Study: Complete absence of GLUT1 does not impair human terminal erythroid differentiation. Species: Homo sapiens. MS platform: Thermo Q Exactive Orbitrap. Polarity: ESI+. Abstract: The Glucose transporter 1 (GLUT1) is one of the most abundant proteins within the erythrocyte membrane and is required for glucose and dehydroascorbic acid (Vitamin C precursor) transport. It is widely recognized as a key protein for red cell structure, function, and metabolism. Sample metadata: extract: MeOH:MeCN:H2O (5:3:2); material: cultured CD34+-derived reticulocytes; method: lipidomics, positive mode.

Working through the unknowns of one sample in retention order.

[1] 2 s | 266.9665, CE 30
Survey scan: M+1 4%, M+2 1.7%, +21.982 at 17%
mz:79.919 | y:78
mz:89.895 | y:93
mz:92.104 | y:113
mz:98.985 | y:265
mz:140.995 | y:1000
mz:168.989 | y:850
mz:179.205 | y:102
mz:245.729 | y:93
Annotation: Best ion formula, uncertain: C3H9O10P2+. This ion alone may not settle the call. Confidence 0.73.
Peak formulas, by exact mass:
  m/z 98.985 H4O4P+
  m/z 140.995 C2H6O5P+
  m/z 168.989 C3H6O6P+ loss of H3PO4

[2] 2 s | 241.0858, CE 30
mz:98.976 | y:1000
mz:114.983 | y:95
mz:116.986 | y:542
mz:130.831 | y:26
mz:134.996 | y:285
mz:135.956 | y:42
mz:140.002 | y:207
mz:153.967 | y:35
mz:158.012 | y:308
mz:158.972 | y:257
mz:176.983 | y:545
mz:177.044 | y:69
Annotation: Reads as calcium adduct ion (CaC9H17N2O3+). Confidence 0.76. The spectrum may be mixed.

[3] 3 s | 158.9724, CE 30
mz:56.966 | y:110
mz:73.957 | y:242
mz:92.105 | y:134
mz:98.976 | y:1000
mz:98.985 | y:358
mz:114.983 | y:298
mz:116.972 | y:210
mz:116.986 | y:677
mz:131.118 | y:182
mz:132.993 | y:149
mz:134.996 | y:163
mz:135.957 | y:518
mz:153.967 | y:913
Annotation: Likely inorganic or metal-containing ion. Confidence 0.80. The spectrum may be mixed.

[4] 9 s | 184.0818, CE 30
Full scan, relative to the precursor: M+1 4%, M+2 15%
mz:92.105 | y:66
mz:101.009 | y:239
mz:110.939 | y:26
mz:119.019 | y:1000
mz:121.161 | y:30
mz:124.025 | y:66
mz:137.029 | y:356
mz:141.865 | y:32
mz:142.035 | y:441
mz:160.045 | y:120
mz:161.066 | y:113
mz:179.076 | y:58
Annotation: Reads as magnesium adduct ion (MgC7H14NO3+). Confidence 0.67.

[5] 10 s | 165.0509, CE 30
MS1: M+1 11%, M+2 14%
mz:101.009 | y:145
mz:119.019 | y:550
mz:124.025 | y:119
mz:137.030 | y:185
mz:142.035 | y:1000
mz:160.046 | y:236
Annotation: Reads as magnesium adduct ion (MgC6H9N2O2+). Confidence 0.94.

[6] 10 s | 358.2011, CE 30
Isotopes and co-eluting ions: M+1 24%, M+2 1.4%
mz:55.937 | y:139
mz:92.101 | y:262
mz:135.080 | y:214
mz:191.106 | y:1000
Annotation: Best ion formula, uncertain: C21H28NO4+.

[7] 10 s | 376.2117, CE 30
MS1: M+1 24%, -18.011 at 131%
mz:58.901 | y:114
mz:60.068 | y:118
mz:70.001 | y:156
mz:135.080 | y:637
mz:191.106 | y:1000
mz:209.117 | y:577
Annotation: Ion formula C21H30NO5+; adduct and structure open. This scan alone may not settle the call.

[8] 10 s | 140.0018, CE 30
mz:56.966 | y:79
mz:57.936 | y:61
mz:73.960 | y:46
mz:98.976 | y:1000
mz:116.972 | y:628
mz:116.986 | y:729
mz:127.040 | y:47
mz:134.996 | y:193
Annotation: Likely inorganic or metal-containing ion. Confidence 0.80. The spectrum may be mixed.

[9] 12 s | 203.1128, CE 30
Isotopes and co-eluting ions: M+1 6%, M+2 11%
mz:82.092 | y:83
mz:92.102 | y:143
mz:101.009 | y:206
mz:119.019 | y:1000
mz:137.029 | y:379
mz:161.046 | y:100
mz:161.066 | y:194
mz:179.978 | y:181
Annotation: Reads as magnesium adduct ion (MgC8H19O4+). Confidence 0.80.

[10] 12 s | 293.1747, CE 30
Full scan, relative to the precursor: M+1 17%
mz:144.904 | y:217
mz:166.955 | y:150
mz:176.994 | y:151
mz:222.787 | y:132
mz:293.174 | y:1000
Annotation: Best ion formula, uncertain: C17H25O4+. This scan alone may not settle the call.

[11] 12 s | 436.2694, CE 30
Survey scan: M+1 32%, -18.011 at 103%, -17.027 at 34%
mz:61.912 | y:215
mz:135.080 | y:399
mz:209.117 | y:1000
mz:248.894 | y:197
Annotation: Ion formula C24H38NO6+; adduct and structure open. This scan alone may not settle the call.

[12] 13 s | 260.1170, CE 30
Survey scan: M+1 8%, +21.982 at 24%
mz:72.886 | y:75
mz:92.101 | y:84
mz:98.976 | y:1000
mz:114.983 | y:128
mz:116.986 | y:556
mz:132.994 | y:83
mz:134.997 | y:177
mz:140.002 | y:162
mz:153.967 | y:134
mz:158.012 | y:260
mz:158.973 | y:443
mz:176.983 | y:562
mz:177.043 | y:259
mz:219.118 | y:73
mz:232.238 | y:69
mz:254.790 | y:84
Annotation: Reads as calcium adduct ion (CaC10H22NO4+). Confidence 0.93.

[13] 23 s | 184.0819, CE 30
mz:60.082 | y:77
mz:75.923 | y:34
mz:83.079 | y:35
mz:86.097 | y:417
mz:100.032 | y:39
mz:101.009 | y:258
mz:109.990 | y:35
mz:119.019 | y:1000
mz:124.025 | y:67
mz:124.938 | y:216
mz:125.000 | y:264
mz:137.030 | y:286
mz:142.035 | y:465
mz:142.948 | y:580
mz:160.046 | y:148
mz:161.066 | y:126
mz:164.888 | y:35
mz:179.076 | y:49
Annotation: Mass differences fit C3H6 to 142.035. The spectrum may be mixed.

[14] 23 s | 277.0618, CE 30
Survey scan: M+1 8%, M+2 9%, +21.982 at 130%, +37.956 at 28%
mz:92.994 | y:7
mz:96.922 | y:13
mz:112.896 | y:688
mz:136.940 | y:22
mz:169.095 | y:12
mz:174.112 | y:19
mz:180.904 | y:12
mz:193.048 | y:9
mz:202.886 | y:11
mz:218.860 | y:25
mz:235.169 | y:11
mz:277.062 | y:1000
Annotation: Ion formula C8H18KN2O4S+; adduct and structure open. This ion alone may not settle the call.

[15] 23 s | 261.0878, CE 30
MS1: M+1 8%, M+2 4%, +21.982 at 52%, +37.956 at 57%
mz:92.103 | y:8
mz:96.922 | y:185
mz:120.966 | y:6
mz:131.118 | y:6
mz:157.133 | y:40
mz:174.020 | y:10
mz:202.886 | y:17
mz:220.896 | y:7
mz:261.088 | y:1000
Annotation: Best ion formula, uncertain: C8H18N2NaO4S+.

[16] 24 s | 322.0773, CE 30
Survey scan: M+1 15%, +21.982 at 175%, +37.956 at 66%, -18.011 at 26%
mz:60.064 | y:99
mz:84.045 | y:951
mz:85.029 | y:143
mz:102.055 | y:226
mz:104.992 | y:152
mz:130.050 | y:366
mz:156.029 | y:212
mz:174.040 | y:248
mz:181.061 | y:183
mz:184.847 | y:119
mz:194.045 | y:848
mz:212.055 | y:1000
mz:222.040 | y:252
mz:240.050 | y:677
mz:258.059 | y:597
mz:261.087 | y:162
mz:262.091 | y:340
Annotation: Ion C11H16NO10+, likely [M+H]+ of C11H15NO10; structure open. Confidence 0.96.
Peak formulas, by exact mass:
  m/z 84.045 C4H6NO+
  m/z 85.029 C4H5O2+
  m/z 102.055 C4H8NO2+
  m/z 130.050 C5H8NO3+
  m/z 174.040 C6H8NO5+
  m/z 194.045 C9H8NO4+
  m/z 222.040 C10H8NO5+
Possible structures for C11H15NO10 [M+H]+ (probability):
  O=C(O)CCC(NC(=O)CC(O)(CC(=O)O)C(=O)O)C(=O)O (30%)
  O=C(O)CCC(NC(=O)C(O)(CC(=O)O)CC(=O)O)C(=O)O (23%)
  NC(CCC(=O)O)C(=O)OC(CC(=O)O)(CC(=O)O)C(=O)O (5%)
  something else (42%)

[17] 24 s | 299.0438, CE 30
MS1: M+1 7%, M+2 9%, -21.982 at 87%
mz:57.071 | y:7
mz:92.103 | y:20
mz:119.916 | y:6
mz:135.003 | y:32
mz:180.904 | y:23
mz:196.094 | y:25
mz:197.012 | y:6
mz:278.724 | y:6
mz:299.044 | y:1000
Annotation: Best ion formula, uncertain: C8H17KN2NaO4S+. This ion alone may not settle the call.

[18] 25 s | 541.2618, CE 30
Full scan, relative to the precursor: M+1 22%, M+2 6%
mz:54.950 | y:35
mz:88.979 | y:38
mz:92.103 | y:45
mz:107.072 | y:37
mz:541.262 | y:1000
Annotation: Best ion formula, uncertain: C22H46KO12+. This ion alone may not settle the call.

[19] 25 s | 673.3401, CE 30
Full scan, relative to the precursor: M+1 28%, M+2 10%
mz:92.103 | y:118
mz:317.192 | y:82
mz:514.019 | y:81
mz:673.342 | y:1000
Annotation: Best ion formula, uncertain: C28H58KO15+. This ion alone may not settle the call.

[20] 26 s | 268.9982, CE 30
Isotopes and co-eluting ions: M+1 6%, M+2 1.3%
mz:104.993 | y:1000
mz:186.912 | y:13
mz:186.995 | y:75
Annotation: Reads as salt cluster ion (C6H9O6Na4+). Confidence 0.97.

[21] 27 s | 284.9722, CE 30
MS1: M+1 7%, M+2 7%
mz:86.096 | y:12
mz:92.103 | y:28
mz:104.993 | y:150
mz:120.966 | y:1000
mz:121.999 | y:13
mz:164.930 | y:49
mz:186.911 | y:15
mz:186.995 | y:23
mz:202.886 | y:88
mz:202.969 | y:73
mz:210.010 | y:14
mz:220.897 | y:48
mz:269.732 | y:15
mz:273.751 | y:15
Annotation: Likely inorganic or metal-containing ion. Confidence 0.80.

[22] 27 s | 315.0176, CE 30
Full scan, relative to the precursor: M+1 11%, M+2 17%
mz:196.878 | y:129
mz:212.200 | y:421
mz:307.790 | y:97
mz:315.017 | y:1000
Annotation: Likely inorganic or metal-containing ion. This scan alone may not settle the call. Confidence 0.78.

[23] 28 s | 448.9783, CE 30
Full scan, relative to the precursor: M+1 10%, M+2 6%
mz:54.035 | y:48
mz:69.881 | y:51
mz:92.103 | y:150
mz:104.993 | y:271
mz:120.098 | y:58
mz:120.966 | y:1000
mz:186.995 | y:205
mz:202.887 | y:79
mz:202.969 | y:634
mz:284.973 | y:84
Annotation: Likely inorganic or metal-containing ion. Confidence 0.80.

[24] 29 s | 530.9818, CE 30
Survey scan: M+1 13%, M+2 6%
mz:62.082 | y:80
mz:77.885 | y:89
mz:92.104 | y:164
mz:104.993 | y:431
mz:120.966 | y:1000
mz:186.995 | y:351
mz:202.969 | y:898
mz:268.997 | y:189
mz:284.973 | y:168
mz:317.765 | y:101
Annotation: Likely inorganic or metal-containing ion. Confidence 0.80.

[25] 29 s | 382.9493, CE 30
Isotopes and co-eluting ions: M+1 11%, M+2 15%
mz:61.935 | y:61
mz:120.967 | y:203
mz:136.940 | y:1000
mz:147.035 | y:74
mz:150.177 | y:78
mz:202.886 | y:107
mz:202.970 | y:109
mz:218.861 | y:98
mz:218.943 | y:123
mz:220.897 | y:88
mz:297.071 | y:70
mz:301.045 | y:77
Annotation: Likely inorganic or metal-containing ion. Confidence 0.80.
